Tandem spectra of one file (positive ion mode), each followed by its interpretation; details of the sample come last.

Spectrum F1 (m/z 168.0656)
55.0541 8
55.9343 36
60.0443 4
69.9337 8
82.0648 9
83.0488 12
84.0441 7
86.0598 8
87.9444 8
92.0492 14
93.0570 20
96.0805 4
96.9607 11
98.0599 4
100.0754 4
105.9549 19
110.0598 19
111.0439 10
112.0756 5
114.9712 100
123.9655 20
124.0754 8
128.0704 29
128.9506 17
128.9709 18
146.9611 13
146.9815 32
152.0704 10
Ion formula C8H10NO3+; adduct and structure open. This scan alone may not settle the call. Much of the strong signal is not assigned to this ion. Retention time: 968 s.

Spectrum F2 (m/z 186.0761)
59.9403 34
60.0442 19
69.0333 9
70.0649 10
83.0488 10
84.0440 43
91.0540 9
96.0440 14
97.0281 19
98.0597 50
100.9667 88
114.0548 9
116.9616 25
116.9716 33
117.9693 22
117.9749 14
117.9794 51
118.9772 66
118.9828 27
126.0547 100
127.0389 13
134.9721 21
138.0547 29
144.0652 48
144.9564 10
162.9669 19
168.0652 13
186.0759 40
Ion formula C8H12NO4+; adduct and structure open. Retention time: 904 s.

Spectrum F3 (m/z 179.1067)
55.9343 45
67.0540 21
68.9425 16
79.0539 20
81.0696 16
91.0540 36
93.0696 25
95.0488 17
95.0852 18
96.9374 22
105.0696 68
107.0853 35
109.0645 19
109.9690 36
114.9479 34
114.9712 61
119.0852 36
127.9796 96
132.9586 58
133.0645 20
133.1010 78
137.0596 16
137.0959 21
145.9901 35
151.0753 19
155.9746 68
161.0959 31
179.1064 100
Ion formula C11H15O2+; adduct and structure open. Retention time: 903 s.
Assigned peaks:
67.0540: C5H7+ (C6H8O2 lost)
79.0539: C6H7+ (C5H8O2 lost)
81.0696: C6H9+ (C5H6O2 lost)
91.0540: C7H7+ (C4H8O2 lost)
93.0696: C7H9+ (C4H6O2 lost)
95.0488: C6H7O+ (C5H8O lost)
95.0852: C7H11+ (C4H4O2 lost)
105.0696: C8H9+ (C3H6O2 lost)
107.0853: C8H11+ (C3H4O2 lost)
109.0645: C7H9O+ (C4H6O lost)
119.0852: C9H11+ (C2H4O2 lost)
133.0645: C9H9O+ (C2H6O lost)
133.1010: C10H13+ (CH2O2 lost)
137.0596: C8H9O2+ (C3H6 lost)
137.0959: C9H13O+ (C2H2O lost)
151.0753: C9H11O2+ (C2H4 lost)
161.0959: C11H13O+ (H2O lost)
179.1064: C11H15O2+ precursor

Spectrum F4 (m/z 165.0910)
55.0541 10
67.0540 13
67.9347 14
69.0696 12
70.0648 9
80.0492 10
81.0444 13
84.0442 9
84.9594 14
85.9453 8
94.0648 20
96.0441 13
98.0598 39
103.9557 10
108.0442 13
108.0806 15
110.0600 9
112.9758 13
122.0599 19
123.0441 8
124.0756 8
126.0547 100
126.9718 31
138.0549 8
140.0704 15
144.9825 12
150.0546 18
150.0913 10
Best ion formula, uncertain: C10H13O2+. Much of the strong signal is not assigned to this ion. Retention time: 915 s.

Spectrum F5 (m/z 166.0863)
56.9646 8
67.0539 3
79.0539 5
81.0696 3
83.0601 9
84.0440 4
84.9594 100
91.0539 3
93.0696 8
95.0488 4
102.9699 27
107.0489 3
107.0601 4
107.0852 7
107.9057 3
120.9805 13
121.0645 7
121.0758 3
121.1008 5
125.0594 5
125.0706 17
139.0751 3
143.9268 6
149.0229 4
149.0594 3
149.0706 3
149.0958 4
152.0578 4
Best ion formula, uncertain: C9H12NO2+. Much of the strong signal is not assigned to this ion. Retention time: 979 s.

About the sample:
Instrument: Orbitrap Fusion Lumos
Preparation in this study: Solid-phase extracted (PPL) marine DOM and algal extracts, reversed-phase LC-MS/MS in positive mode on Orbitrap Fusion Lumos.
Material: algal extract
Method: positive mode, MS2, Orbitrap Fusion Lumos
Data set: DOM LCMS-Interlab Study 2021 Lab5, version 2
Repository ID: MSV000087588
